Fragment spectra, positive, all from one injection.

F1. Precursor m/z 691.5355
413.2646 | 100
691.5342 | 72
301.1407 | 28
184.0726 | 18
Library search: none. Formula candidates: C37H76N2O7P+, score 0.13. Eluted at 299 s.

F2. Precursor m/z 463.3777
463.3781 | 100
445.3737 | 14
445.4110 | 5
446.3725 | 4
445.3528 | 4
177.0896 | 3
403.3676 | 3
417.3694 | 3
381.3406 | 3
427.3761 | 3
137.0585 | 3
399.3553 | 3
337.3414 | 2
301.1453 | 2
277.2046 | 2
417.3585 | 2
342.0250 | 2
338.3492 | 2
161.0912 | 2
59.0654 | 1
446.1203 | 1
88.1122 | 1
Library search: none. Formula: undetermined. By mass alone: 161.0912 C6H13N2O3+, 88.1122 C5H14N+. Eluted at 304 s.

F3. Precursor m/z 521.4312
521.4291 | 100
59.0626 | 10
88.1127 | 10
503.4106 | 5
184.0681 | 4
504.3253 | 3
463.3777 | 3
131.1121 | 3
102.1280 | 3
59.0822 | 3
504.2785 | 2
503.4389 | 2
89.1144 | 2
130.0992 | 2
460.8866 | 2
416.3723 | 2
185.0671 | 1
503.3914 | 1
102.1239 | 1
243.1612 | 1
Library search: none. Formula: undetermined. By mass alone: 102.1280 C6H16N+, 88.1127 C5H14N+. Eluted at 304 s.

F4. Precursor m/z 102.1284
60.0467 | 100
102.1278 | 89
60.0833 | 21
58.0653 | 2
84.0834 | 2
Ion formula probably C6H16N+. Eluted at 304 s.

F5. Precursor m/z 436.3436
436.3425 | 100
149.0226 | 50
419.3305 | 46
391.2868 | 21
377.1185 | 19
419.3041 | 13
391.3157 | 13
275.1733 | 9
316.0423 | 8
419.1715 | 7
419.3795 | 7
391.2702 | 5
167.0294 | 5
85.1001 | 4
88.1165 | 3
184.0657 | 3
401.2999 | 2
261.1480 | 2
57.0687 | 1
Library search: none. Formula: undetermined. Precursor loses C2H7N to 391.2868. By mass alone: 85.1001 C6H13+. Eluted at 305 s.

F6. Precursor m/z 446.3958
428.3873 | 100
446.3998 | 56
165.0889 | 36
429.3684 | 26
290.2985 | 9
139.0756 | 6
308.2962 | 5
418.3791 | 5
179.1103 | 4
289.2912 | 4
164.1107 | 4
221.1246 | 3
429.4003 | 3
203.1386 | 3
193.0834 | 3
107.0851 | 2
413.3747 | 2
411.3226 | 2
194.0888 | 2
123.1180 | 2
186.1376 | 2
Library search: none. Formula candidates: C27H53NNaO2+, score 0.09. Precursor loses NH3 to 429.3684. Eluted at 306 s.

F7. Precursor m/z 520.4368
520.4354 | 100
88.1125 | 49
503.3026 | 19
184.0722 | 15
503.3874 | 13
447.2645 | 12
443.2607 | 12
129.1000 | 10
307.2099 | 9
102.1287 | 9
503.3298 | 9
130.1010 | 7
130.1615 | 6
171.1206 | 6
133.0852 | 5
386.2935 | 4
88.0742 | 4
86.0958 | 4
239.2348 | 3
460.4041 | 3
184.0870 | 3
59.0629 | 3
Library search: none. Formula: undetermined. By mass alone: 88.1125 C5H14N+, 86.0958 C5H12N+. Eluted at 308 s.

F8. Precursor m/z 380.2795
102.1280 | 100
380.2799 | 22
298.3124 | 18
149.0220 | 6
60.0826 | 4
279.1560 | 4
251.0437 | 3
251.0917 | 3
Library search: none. Formula candidates: C22H38NO4+, score 0.36. By mass alone: 102.1280 C6H16N+. Eluted at 310 s.

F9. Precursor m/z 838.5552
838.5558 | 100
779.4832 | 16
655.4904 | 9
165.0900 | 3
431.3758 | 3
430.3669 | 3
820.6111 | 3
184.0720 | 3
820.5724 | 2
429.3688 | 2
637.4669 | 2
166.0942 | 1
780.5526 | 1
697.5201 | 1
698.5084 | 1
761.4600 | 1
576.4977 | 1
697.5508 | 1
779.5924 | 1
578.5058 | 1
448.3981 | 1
Likely the lipid PC 36:3;O2 (C44H82NO10P, [M+Na]+). (p = 0.73). Eluted at 313 s.
Peak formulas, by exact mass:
165.0900 = C10H13O2+
429.3688 = C27H50NaO2+
779.4832 = C41H73NaO10P+
838.5558 = C44H82NNaO10P+ (precursor)

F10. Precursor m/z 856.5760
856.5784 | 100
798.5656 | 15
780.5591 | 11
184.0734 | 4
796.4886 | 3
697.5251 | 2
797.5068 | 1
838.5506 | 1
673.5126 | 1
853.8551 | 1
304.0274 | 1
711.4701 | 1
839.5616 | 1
A weak lead: Hex2Cer 32:1;O2, C44H83NO13, [M+Na]+. Another ion of the same compound would help confirm this. (p = 0.53). Eluted at 314 s.
Peak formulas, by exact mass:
304.0274 = C8H11NNaO10+
798.5656 = C42H81NNaO11+
856.5784 = C44H83NNaO13+ (precursor)

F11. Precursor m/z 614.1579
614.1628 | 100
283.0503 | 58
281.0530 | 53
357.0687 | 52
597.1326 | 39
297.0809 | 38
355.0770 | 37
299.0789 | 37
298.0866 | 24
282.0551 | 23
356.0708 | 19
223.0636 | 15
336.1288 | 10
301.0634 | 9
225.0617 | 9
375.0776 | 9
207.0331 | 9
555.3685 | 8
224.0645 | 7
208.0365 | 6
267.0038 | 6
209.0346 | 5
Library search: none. Formula candidates: C26H29N3NaO13+, score 0.30; C32H28N3O8S+, score 0.16. Precursor loses NH3 to 597.1326. Eluted at 315 s.

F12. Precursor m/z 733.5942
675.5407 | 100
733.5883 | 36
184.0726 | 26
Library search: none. Formula candidates: C40H81N2O9+, score 0.33. Eluted at 316 s.

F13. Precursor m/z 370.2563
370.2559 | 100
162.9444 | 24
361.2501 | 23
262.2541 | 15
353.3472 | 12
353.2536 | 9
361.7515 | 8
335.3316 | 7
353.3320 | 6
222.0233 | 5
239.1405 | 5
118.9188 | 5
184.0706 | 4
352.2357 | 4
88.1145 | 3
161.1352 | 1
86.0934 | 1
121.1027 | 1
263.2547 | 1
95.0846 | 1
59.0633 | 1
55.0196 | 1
Ion formula probably C20H36NO5+. The call may need more than this one scan. Eluted at 325 s.

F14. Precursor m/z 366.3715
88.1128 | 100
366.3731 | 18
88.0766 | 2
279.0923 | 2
Tentatively N-pentylnonadec-9-enamide, CCCCCCCCCC=CCCCCCCCC(=O)NCCCCC or a related isomer (C24H47NO, [M+H]+). (p = 0.51). Eluted at 327 s.
Ranked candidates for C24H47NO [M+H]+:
N-pentylnonadec-9-enamide, CCCCCCCCCC=CCCCCCCCC(=O)NCCCCC (16%)
something else (84%)
Peak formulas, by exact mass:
88.1128 = C5H14N+
366.3731 = C24H48NO+ (precursor)

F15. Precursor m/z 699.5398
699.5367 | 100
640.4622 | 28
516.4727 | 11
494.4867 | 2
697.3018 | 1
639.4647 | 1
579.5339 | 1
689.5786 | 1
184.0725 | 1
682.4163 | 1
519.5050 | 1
Ion formula C37H77N2NaO6P+; adduct and structure open. Another ion of the same compound would help confirm this. Eluted at 333 s.

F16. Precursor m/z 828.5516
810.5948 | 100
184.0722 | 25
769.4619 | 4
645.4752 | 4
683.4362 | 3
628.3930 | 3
Ion formula probably C48H79NO8P+. Eluted at 334 s.

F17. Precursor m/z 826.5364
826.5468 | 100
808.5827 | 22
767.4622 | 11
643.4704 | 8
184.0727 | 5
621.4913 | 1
Ion formula C46H78NNaO8P+; adduct and structure open. (p = 0.99). Eluted at 348 s.
Peak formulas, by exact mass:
767.4622 = C43H69NaO8P+

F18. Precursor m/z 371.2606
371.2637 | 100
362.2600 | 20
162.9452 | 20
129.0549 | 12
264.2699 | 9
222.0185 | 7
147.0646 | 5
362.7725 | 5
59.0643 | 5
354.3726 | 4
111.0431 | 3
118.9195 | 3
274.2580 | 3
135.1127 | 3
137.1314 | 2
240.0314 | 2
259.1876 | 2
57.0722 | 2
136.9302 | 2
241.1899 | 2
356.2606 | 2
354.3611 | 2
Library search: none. Formula: undetermined. By mass alone: 137.1314 C10H17+, 129.0549 C6H9O3+. Eluted at 358 s.

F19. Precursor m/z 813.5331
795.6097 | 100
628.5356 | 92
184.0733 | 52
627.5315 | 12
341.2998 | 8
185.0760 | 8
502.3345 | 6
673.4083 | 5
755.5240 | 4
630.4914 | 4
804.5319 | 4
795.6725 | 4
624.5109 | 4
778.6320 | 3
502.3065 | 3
Ion formula probably C43H78N2O10P+. (p = 0.54). Eluted at 366 s.
Peak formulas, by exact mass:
184.0733 = C5H15NO4P+
673.4083 = C35H62O10P+
755.5240 = C42H76O9P+

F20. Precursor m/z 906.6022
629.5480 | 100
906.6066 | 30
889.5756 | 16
A weak lead: PI 38:3, C47H85O13P, [M+NH4]+. (p = 0.50). Eluted at 367 s.
Peak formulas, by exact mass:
629.5480 = C41H73O4+
889.5756 = C47H86O13P+
906.6066 = C47H89NO13P+ (precursor)

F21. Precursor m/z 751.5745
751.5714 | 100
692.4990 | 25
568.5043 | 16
Lipid SM 36:2;O2 (C41H81N2O6P, [M+Na]+); chains and positions are not fixed. (p = 0.90). Eluted at 371 s.
Peak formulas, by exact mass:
692.4990 = C38H72NNaO6P+
751.5714 = C41H81N2NaO6P+ (precursor)

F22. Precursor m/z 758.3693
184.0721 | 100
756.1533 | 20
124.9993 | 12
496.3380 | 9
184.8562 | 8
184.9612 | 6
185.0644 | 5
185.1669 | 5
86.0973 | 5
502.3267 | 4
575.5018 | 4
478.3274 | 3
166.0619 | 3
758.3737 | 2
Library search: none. Formula candidates: C31H62NNaO16P+, score 0.11. Eluted at 380 s.

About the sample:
Sample metadata: material: pooled human plasma standard; run type: standard; method: QTOF positive mode
Title: Metabolomics Workbench ST000722 - GNPS - Metabolomics of Diapause in Aedes albopictus
